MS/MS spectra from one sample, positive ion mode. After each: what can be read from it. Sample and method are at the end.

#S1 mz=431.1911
strong (>30%): 85.0282 [C4H5O2+] 147.0645 [C6H11O4+] 309.1184 [C12H21O9+]
medium (5-30%): 75.0473 127.0401 [C6H7O3+] 129.0540 [C6H9O3+] 145.0478 163.0700 255.0869 [C12H15O6+] 273.1005 329.6895 348.9052 360.4129 414.8577
Result: Ion formula probably C20H31O10+. Eluted at 2.2 min.

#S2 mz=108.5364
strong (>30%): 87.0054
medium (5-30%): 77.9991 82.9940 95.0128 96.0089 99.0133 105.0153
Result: No confident formula. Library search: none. Eluted at 2.3 min.

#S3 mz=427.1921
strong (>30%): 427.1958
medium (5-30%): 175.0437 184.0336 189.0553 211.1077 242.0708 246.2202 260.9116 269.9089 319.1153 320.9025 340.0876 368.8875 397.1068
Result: Ion formula probably C19H32NaO9+. This ion alone may not settle the call. Eluted at 2.3 min.

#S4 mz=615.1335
strong (>30%): 177.0533 233.0274 615.1340 [precursor]
medium (5-30%): 119.0502 [C8H7O+] 145.0260 [C7H6NaO2+] 147.0464 175.0388 [C10H7O3+] 178.0505 199.0388 [C12H7O3+] 207.0637 215.0185 [C8H7O7+] 229.0485 409.0746 439.0870
Result: Likely formula C27H28O15 ([M+Na]+, ion C27H28NaO15+). A better scan would help confirm this. Eluted at 2.3 min.
Structure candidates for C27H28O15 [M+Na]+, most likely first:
  0.11 COc1cc(C=CC(=O)OC(C(=O)O)C(O)C(O)C(OC(=O)C=Cc2cc(OC)c(O)c(OC)c2)C(=O)O)ccc1O (in silico)
  0.05 COc1cc(C=CC(=O)OC(C(O)C(=O)O)C(O)C(OC(=O)C=Cc2cc(OC)c(O)c(OC)c2)C(=O)O)ccc1O (in silico)
  0.03 COc1cc(C=CC(=O)OC(C(=O)O)C(O)C(OC(=O)C=Cc2cc(OC)c(O)c(OC)c2)C(O)C(=O)O)ccc1O (in silico)
  0.81 none of these

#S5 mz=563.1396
strong (>30%): 207.0644 [C11H11O4+]
medium (5-30%): 147.0443 [C9H7O2+] 175.0384 [C10H7O3+] 208.0673
weak (<5%): 119.0512 148.0455
Result: Likely formula C26H26O14 ([M+H]+, ion C26H27O14+). Eluted at 2.4 min.
Structure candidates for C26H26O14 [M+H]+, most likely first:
  0.09 COc1cc(C=CC(=O)C(O)(C(=O)O)C(O)(C(=O)O)C(=O)C=Cc2cc(OC)c(O)c(OC)c2)cc(OC)c1O
  0.08 COc1cc(C=CC(=O)OC(C(=O)O)C(OC(=O)C=Cc2cc(OC)c(O)c(OC)c2)C(=O)O)cc(OC)c1O (in silico)
  0.83 none of these

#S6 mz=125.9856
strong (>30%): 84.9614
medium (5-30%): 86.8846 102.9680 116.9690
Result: Reads as calcium adduct ion (CaC3H4NO2+). A better scan would help confirm this. Eluted at 2.4 min.

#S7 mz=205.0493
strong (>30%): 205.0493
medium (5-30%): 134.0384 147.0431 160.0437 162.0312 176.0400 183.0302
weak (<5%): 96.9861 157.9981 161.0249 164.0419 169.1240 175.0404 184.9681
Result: Ion formula C11H9O4+; adduct and structure open. Eluted at 2.4 min.

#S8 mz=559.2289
strong (>30%): 160.0736 177.0558 [C10H9O3+] 207.0652 [C11H11O4+] 559.2293 [precursor]
medium (5-30%): 145.0296 [C9H5O2+] 146.0590 [C9H8NO+] 147.0401 [C4H7N2O4+] 148.0791 175.0384 [C10H7O3+] 191.1182 [C11H15N2O+] 219.0604 [C7H11N2O6+] 229.0869 [C14H13O3+] 307.0496 324.1498
Result: Likely formula C28H34N2O10 ([M+H]+, ion C28H35N2O10+). A better scan would help confirm this. Eluted at 2.4 min.
Structure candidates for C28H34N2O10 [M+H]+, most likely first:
  0.12 CNCCc1c[nH]c2ccc(OC3OC(COC(=O)C=Cc4cc(OC)c(O)c(OC)c4)C(O)C(O)C3O)cc12 (in silico)
  0.88 none of these

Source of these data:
Source: Citrus sinensis
Instrument: maXis 4G
Study design: Ethanol extracts of sweet orange (Citrus sinensis) trees from Florida orchards were profiled by LC-MS to study citrus greening (HLB). Trees classed as survivors, sick or non-survivors were sampled across groves, rootstocks and scions, in leaf, budwood and root tissue over two years.
Preparation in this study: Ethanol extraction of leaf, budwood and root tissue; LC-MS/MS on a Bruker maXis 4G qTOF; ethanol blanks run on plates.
Sample: health: Sick; material: Roots; extract: ethanol; genotype: rootstock Sour Orange; disease rating: 3.5; setting: orchard grove; strain: Parson Brown scion
Study: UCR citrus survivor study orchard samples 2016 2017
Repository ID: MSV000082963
